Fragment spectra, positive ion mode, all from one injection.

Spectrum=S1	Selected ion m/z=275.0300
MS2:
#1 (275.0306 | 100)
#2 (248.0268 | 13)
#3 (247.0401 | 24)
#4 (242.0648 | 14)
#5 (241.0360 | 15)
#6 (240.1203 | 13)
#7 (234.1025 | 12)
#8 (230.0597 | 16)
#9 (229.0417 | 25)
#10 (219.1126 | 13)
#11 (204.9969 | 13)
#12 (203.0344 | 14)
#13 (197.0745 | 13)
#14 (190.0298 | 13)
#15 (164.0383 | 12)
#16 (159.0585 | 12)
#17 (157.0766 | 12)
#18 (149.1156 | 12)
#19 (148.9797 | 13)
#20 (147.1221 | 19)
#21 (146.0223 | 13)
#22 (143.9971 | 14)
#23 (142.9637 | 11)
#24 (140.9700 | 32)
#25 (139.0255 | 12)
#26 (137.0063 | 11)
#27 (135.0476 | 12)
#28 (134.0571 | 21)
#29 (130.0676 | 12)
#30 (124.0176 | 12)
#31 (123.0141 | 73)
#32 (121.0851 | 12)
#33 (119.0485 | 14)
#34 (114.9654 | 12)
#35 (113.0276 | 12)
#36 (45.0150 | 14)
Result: Tentative formulas, best first: C10H9F2N2O3S+, score 0.59. The first would be C10H8F2N2O3S as [M+H]+. Under C10H9F2N2O3S+: fragments: 229.0417 C9H7F2N2O3+, 203.0344 C9H9F2OS+, 119.0485 C8H7O+. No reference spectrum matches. Elutes at 3.6 min.

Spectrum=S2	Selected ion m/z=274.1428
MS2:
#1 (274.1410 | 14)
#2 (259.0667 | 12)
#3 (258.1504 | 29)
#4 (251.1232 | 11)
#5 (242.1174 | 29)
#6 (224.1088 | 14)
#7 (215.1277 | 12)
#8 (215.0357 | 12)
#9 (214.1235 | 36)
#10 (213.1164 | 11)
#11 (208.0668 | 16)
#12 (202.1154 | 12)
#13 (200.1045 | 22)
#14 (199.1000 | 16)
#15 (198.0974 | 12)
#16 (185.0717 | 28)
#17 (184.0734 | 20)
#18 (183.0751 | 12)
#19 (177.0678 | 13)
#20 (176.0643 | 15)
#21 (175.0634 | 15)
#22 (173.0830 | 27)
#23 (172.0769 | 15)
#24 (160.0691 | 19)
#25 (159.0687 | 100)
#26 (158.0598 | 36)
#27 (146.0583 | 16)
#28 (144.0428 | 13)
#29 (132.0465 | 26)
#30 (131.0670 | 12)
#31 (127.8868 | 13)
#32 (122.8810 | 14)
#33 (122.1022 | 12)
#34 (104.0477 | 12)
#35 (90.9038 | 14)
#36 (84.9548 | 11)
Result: C16H20NO3+; most likely C16H19NO3 as [M+H]+. No structure assigned. Some main peaks are unassigned, so the spectrum may be mixed. Elutes at 4.1 min.

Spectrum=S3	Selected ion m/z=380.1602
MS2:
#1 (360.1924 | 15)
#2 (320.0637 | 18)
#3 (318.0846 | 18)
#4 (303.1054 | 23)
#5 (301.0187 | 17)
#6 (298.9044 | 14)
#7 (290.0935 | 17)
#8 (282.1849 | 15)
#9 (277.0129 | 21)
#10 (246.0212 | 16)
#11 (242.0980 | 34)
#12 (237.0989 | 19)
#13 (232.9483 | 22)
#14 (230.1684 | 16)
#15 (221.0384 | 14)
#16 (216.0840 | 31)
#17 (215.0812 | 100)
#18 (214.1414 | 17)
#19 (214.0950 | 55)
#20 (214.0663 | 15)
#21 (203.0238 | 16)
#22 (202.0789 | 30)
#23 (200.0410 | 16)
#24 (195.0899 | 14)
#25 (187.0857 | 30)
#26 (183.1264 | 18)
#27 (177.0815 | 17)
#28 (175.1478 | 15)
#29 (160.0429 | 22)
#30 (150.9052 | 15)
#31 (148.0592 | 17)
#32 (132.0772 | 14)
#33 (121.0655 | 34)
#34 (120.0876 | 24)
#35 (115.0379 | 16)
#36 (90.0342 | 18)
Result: Mass differences fit H3PO4 to 282.1849, C8H13NO5 to 177.0815. Small ions: 90.0342 C6H4N+. No confident formula. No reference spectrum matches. Elutes at 4.3 min.

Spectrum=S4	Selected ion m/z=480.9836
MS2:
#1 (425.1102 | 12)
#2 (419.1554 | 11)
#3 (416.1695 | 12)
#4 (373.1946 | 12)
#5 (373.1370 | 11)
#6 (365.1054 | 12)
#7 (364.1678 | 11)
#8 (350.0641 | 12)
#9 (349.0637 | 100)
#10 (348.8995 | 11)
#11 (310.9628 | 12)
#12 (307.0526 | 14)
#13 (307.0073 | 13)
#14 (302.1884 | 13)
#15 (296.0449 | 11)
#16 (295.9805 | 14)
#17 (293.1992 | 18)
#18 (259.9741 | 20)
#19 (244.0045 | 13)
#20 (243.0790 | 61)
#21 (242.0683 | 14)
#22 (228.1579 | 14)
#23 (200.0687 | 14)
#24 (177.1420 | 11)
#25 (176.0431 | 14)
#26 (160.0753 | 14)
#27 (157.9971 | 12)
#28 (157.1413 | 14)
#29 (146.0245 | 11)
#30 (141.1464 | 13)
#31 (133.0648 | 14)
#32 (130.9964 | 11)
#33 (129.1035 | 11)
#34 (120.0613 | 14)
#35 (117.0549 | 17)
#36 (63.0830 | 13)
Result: Small ions: 129.1035 C6H13N2O+, 117.0549 C5H9O3+. No confident formula. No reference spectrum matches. Elutes at 4.7 min.

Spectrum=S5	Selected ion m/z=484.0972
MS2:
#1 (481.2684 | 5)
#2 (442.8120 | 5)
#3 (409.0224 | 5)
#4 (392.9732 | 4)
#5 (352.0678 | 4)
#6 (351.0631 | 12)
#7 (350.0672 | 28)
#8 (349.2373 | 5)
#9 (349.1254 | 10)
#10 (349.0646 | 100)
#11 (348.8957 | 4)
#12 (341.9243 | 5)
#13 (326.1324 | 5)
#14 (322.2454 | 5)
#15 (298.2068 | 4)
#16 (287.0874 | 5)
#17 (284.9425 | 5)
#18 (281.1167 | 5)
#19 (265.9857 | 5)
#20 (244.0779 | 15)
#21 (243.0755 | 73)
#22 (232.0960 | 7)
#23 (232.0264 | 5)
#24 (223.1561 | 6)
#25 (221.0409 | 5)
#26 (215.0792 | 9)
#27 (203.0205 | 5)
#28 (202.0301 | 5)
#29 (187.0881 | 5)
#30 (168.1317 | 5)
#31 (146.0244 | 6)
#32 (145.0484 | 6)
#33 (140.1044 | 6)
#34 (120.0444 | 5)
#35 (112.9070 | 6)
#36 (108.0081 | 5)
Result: Tentative formulas, best first: C15H23N3O13P+, score 0.09. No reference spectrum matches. Elutes at 4.7 min.

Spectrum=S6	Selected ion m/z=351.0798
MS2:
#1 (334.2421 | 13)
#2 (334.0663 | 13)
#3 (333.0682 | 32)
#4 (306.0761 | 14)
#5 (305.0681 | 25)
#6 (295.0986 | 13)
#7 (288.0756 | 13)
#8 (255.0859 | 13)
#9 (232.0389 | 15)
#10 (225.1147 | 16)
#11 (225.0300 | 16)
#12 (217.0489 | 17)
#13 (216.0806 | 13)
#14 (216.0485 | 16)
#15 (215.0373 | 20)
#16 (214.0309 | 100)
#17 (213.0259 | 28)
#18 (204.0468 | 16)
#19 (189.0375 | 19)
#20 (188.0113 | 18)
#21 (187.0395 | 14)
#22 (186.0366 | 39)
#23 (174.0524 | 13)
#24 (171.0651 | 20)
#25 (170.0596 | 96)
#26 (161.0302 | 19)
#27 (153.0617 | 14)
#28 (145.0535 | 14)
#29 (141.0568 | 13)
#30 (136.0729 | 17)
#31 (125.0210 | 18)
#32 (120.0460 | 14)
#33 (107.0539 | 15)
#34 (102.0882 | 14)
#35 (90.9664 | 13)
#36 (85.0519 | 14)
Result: Mass differences fit H2O to 333.0682. No confident formula. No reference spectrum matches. Elutes at 6.4 min.

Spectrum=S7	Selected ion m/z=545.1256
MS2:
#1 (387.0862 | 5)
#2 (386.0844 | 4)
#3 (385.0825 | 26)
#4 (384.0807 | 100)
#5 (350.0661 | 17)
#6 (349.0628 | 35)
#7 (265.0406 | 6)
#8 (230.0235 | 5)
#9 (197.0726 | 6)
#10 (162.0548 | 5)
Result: Tentative formulas, best first: C21H25N2O15+, score 0.25. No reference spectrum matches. Elutes at 6.5 min.

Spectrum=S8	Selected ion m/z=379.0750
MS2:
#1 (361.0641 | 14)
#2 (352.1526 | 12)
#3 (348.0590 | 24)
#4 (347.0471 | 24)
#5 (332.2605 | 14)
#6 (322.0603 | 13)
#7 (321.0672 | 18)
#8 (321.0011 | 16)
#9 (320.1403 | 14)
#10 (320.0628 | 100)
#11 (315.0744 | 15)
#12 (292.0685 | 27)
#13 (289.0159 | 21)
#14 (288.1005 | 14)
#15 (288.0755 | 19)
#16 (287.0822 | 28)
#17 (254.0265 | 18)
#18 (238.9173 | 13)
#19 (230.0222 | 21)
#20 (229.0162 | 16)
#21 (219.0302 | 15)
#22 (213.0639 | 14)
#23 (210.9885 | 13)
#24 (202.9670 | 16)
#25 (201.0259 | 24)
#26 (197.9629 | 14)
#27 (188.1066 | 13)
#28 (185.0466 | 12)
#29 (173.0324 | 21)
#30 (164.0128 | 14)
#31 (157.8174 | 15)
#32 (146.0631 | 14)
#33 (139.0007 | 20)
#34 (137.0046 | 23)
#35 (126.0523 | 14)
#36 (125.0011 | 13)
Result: Mass differences fit H2O to 361.0641, CH4O to 347.0471. No confident formula. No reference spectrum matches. Elutes at 6.5 min.

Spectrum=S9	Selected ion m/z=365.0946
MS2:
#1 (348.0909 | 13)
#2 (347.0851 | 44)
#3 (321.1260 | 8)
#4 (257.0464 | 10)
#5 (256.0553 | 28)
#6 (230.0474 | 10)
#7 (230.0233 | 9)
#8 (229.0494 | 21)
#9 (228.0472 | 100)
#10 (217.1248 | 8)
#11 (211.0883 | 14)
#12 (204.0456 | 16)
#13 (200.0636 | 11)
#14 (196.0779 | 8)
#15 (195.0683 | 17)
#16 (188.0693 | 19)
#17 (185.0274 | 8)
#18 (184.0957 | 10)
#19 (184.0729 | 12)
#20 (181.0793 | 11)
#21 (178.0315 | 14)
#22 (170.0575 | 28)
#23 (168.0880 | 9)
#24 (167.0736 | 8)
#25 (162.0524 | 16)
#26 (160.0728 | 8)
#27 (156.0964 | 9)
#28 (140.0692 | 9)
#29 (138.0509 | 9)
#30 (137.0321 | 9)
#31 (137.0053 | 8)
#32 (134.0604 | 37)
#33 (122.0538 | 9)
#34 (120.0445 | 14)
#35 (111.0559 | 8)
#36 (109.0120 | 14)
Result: Mass differences fit H2O to 347.0851. Small ions: 111.0559 C5H7N2O+. Tentative formulas, best first: C17H15F2N2O5+, score 0.37. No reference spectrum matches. Elutes at 6.8 min.

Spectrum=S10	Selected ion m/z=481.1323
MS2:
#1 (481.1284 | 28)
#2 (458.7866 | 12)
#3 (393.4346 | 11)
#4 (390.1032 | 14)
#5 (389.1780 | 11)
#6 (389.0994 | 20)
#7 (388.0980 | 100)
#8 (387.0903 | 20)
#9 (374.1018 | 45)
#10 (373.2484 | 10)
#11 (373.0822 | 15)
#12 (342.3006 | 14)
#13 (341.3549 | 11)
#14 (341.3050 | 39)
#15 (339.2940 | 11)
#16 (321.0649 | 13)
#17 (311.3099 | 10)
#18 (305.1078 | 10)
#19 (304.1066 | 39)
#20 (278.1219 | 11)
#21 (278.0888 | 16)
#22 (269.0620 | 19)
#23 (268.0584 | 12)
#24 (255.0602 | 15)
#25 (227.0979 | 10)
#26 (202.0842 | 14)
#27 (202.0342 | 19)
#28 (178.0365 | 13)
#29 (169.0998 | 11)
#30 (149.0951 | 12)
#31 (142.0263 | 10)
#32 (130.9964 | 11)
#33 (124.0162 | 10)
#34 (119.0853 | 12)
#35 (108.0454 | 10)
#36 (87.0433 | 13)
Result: Small ions: 119.0853 C9H11+, 108.0454 C6H6NO+, 87.0433 C4H7O2+. No confident formula. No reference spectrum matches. Elutes at 7.5 min.

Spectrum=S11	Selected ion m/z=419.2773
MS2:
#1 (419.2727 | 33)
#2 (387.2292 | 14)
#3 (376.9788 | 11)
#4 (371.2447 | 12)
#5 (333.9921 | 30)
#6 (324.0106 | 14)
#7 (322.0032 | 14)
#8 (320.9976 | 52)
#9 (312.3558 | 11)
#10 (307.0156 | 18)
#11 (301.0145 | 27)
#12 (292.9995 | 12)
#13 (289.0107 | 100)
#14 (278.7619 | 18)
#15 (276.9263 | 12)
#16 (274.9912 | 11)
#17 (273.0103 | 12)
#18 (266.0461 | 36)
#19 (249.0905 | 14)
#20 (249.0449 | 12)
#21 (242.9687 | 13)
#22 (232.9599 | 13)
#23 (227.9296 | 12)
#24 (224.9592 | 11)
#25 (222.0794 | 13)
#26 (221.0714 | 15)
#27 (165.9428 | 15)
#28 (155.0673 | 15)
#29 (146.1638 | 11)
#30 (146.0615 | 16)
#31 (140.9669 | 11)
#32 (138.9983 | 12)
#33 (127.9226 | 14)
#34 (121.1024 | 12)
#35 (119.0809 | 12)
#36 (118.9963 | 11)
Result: Small ions: 121.1024 C9H13+, 119.0809 C4H11N2O2+. No confident formula. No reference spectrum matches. Elutes at 7.5 min.

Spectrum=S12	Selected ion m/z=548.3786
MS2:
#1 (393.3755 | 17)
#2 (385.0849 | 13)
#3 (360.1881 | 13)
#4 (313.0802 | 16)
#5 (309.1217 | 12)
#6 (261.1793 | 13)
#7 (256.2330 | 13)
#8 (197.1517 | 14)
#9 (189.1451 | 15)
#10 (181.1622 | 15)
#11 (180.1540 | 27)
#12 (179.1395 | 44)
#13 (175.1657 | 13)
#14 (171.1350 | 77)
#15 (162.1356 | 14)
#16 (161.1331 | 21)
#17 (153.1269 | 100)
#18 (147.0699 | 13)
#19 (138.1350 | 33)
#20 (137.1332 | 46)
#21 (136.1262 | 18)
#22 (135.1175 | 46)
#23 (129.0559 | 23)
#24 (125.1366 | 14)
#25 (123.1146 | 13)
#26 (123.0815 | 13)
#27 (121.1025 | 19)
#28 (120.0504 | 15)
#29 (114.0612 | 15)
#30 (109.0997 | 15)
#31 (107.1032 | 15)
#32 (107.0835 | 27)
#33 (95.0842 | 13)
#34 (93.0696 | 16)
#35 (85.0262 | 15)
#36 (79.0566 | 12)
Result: C28H54NO9+; most likely C28H50O9 as [M+NH4]+. No structure assigned. Some main peaks are unassigned, so the spectrum may be mixed. Elutes at 7.8 min.

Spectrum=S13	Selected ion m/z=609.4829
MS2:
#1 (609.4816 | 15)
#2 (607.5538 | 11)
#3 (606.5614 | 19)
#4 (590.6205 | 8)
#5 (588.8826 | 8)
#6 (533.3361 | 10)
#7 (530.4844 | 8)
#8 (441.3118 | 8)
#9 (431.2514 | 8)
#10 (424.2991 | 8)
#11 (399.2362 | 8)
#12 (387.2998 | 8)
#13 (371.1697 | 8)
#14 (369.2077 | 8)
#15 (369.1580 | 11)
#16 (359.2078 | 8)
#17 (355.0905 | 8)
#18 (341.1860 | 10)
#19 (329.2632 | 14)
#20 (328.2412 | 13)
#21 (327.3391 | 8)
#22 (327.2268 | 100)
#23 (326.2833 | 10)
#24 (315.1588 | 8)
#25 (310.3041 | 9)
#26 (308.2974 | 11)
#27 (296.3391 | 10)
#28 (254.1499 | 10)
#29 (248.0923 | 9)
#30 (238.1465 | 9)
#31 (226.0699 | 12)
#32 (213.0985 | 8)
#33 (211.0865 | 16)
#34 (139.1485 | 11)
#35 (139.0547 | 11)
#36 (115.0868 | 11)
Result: Small ions: 139.1485 C10H19+, 115.0868 C5H11N2O+. Tentative formulas, best first: C35H65N2O6+, score 0.22. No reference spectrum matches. Elutes at 12.1 min.

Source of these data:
Organism listed for the study: Homo sapiens
Instrument: maXis
Study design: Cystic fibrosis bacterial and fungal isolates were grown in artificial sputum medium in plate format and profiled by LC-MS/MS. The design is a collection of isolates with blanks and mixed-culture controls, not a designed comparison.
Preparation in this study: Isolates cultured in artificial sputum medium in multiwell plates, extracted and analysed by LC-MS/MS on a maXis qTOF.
Material: culture
Medium: artificial sputum medium
Title: CF Strains ASM Media
Keywords: Cystic Fibrosis, isolates, pathogen
